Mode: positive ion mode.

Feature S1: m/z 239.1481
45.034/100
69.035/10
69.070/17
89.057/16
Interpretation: Likely pentaethylene glycol, OCCOCCOCCOCCOCCO (C10H22O6, [M+H]+). Class: Organooxygen compounds.
Possible structures for C10H22O6 [M+H]+ (probability): pentaethylene glycol, OCCOCCOCCOCCOCCO, p=77%; none of these, p=23%

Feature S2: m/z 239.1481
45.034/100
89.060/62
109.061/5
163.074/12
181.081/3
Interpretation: Likely pentaethylene glycol, OCCOCCOCCOCCOCCO (C10H22O6, [M+H]+). Class: Organooxygen compounds.
Possible structures for C10H22O6 [M+H]+ (probability): pentaethylene glycol, OCCOCCOCCOCCOCCO, p=76%; none of these, p=24%

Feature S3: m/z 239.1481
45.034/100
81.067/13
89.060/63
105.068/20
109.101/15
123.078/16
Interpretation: Likely pentaethylene glycol, OCCOCCOCCOCCOCCO (C10H22O6, [M+H]+). Class: Organooxygen compounds.
Possible structures for C10H22O6 [M+H]+ (probability): pentaethylene glycol, OCCOCCOCCOCCOCCO, p=79%; none of these, p=21%

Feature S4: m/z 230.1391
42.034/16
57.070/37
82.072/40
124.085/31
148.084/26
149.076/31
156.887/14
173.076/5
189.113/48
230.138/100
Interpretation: Ion formula probably C12H16N5+. This spectrum alone may not be enough to confirm it.

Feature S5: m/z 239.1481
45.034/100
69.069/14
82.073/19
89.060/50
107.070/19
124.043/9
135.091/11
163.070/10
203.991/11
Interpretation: Likely pentaethylene glycol, OCCOCCOCCOCCOCCO (C10H22O6, [M+H]+).
Possible structures for C10H22O6 [M+H]+ (probability): pentaethylene glycol, OCCOCCOCCOCCOCCO, p=74%; none of these, p=26%

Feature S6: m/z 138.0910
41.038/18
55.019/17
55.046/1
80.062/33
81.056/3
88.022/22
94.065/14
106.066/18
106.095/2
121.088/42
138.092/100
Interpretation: Neutral losses: CH4O to 106.066. C8H12NO+; most likely C8H11NO as [M+H]+. No structure assigned.
Possible structures (probability): N-[(3E)-3-ethenylhexa-3,5-dien-2-ylidene]hydroxylamine, C=CC=C(C=C)C(C)=NO as [M+H]+, p=7%; 1-hydroxy-3,4,5-trimethylpyridin-1-ium, Cc1c[n+](O)cc(C)c1C as [M]+, p=7%; Methyridine, COCCc1ccccn1 as [M+H]+, p=7%; C=C1C=C[N+]2([O-])CCCC12 as [M+H]+ (in silico), p=3%; none of these, p=76%

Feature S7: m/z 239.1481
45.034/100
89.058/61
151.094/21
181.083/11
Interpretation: Tentatively pentaethylene glycol, OCCOCCOCCOCCOCCO (C10H22O6, [M+H]+). This spectrum alone may not be enough to confirm it.
Possible structures for C10H22O6 [M+H]+ (probability): pentaethylene glycol, OCCOCCOCCOCCOCCO, p=53%; none of these, p=47%

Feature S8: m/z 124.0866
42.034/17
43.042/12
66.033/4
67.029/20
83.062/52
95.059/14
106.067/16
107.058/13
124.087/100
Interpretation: Ion formula C6H10N3+; adduct and structure open. A better scan would help confirm this.

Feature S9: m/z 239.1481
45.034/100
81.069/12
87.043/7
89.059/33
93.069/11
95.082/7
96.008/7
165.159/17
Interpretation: Tentatively pentaethylene glycol, OCCOCCOCCOCCOCCO (C10H22O6, [M+H]+). Class: Organooxygen compounds.
Possible structures for C10H22O6 [M+H]+ (probability): pentaethylene glycol, OCCOCCOCCOCCOCCO, p=63%; none of these, p=37%

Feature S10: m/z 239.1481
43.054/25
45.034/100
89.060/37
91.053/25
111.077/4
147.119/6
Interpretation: Ion formula probably C10H23O6+.
Possible structures for C10H22O6 [M+H]+ (probability): pentaethylene glycol, OCCOCCOCCOCCOCCO, p=49%; none of these, p=51%

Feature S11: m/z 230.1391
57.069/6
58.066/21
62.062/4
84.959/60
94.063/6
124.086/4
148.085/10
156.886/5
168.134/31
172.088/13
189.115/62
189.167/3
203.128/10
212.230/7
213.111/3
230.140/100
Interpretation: Neutral losses: HCN to 203.128. Ion formula probably C12H16N5+. This spectrum alone may not be enough to confirm it.

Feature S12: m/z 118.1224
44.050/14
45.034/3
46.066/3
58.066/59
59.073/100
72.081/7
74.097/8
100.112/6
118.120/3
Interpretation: Likely N,N-Diethylethanolamine, CCN(CC)CCO (C6H15NO, [M+H]+). Class: Organonitrogen compounds.
Possible structures for C6H15NO [M+H]+ (probability): N,N-Diethylethanolamine, CCN(CC)CCO, p=80%; none of these, p=20%

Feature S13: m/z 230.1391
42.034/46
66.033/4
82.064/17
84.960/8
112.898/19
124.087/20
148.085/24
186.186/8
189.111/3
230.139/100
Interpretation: Ion formula probably C12H16N5+. This spectrum alone may not be enough to confirm it.

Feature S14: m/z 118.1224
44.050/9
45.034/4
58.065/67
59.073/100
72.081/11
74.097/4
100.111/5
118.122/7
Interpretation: Neutral losses: C2H6O to 72.081. Likely N,N-Diethylethanolamine, CCN(CC)CCO (C6H15NO, [M+H]+). Class: Organonitrogen compounds.
Possible structures for C6H15NO [M+H]+ (probability): N,N-Diethylethanolamine, CCN(CC)CCO, p=80%; none of these, p=20%

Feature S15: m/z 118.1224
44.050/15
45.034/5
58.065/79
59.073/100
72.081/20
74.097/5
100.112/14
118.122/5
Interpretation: Neutral losses: H2O to 100.112, C2H6O to 72.081. Likely N,N-Diethylethanolamine, CCN(CC)CCO (C6H15NO, [M+H]+). Class: Organonitrogen compounds.
Possible structures for C6H15NO [M+H]+ (probability): N,N-Diethylethanolamine, CCN(CC)CCO, p=80%; none of these, p=20%

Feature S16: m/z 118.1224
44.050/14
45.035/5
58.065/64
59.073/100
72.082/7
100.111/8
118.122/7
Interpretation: Likely N,N-Diethylethanolamine, CCN(CC)CCO (C6H15NO, [M+H]+). Class: Organonitrogen compounds.
Possible structures for C6H15NO [M+H]+ (probability): N,N-Diethylethanolamine, CCN(CC)CCO, p=80%; none of these, p=20%

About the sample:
Species: Homo sapiens
Mass spectrometer: 6545 Q-TOF LC/MS
Project: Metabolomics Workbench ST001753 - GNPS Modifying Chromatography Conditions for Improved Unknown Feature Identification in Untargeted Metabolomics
